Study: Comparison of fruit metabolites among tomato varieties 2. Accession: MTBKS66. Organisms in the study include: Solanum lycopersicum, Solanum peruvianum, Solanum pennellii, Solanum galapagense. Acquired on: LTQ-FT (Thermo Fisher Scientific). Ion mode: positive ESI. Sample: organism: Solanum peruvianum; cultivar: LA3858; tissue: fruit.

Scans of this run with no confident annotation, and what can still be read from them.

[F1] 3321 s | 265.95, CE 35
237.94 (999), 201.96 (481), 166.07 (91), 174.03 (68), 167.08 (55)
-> Reads as inorganic or metal-containing ion. This scan alone may not settle the call. Estimated probability 0.78.

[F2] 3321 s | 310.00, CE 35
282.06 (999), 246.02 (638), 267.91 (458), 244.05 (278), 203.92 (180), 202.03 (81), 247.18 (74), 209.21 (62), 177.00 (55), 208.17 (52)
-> Reads as inorganic or metal-containing ion. This scan alone may not settle the call. Estimated probability 0.78.

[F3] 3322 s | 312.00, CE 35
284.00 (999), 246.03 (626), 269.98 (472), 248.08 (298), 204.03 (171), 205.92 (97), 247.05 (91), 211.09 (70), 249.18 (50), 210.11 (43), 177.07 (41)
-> Reads as inorganic or metal-containing ion. This scan alone may not settle the call. Estimated probability 0.78.

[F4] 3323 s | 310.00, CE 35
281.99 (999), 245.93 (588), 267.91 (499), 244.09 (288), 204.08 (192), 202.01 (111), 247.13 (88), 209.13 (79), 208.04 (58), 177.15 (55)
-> Reads as inorganic or metal-containing ion. This scan alone may not settle the call. Estimated probability 0.78.

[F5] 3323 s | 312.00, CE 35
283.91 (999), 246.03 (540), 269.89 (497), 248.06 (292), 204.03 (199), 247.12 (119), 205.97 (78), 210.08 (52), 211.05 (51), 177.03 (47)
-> Reads as inorganic or metal-containing ion. This scan alone may not settle the call. Estimated probability 0.78.

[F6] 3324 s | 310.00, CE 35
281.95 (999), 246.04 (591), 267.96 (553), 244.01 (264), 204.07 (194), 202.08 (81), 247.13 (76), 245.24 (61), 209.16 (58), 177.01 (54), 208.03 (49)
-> Reads as inorganic or metal-containing ion. This scan alone may not settle the call. Estimated probability 0.78.

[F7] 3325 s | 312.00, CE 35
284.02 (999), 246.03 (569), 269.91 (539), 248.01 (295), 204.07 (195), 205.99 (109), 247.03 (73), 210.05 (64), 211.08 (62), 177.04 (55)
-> Reads as inorganic or metal-containing ion. This scan alone may not settle the call. Estimated probability 0.78.

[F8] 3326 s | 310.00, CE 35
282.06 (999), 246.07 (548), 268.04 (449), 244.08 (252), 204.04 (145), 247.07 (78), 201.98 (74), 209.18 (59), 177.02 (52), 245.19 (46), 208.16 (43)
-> Reads as inorganic or metal-containing ion. This scan alone may not settle the call. Estimated probability 0.78.

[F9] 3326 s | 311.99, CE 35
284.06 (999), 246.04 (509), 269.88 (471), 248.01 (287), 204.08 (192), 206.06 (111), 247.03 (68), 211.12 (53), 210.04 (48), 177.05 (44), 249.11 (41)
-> Reads as inorganic or metal-containing ion. This scan alone may not settle the call. Estimated probability 0.78.

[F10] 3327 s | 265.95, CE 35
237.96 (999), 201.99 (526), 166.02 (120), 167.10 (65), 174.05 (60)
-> Reads as inorganic or metal-containing ion. This scan alone may not settle the call. Estimated probability 0.78.

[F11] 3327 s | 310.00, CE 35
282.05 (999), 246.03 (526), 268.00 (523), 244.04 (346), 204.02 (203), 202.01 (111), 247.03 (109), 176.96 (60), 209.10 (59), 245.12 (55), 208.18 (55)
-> Reads as inorganic or metal-containing ion. This scan alone may not settle the call. Estimated probability 0.78.

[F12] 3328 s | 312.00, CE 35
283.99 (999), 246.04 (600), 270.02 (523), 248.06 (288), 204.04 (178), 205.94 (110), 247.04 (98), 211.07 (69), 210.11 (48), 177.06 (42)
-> Reads as inorganic or metal-containing ion. This scan alone may not settle the call. Estimated probability 0.78.

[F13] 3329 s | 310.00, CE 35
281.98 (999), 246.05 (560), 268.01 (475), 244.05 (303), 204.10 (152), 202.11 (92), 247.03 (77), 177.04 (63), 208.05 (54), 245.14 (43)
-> Reads as inorganic or metal-containing ion. This scan alone may not settle the call. Estimated probability 0.78.

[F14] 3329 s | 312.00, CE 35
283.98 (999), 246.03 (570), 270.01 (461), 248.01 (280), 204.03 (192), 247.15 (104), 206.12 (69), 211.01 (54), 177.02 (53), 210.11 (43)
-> Reads as inorganic or metal-containing ion. This scan alone may not settle the call. Estimated probability 0.78.

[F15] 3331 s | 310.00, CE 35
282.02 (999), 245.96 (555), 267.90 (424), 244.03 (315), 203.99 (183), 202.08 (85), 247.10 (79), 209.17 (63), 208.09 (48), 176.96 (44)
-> Reads as inorganic or metal-containing ion. This scan alone may not settle the call. Estimated probability 0.78.

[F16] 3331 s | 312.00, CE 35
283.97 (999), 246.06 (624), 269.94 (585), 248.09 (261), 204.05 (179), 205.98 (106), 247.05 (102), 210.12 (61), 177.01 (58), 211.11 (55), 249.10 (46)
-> Reads as inorganic or metal-containing ion. This scan alone may not settle the call. Estimated probability 0.78.

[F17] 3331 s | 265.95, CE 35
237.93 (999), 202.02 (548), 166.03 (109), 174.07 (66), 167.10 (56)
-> Reads as inorganic or metal-containing ion. This scan alone may not settle the call. Estimated probability 0.77.

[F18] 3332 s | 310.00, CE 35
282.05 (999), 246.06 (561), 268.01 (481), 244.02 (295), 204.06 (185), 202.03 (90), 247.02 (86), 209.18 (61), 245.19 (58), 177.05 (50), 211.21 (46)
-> Reads as inorganic or metal-containing ion. This scan alone may not settle the call. Estimated probability 0.78.

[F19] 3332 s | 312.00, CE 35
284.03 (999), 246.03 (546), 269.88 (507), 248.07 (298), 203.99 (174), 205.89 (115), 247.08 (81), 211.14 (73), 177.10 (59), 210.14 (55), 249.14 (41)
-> Reads as inorganic or metal-containing ion. This scan alone may not settle the call. Estimated probability 0.78.

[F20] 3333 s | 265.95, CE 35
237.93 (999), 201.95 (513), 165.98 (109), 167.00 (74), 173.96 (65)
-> Reads as inorganic or metal-containing ion. Estimated probability 0.80.

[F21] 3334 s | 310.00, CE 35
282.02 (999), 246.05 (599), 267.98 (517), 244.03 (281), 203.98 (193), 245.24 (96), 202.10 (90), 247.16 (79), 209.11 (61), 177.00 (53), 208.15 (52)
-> Reads as inorganic or metal-containing ion. This scan alone may not settle the call. Estimated probability 0.78.

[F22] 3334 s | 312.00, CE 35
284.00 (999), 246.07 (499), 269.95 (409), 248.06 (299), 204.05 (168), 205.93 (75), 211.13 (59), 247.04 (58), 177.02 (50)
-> Reads as inorganic or metal-containing ion. This scan alone may not settle the call. Estimated probability 0.78.
